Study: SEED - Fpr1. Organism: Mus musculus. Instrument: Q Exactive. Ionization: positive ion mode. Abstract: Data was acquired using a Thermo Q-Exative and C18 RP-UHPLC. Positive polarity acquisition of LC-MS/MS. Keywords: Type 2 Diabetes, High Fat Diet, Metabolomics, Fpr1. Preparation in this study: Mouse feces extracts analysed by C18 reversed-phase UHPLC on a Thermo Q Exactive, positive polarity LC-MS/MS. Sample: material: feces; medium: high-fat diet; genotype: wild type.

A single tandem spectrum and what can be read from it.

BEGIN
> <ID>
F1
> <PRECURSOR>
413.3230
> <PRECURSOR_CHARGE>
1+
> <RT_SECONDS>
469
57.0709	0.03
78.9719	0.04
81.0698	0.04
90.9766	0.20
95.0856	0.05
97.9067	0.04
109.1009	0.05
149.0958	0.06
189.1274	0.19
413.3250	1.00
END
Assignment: The ion is C22H46NaO5+. This ion alone may not settle the call.
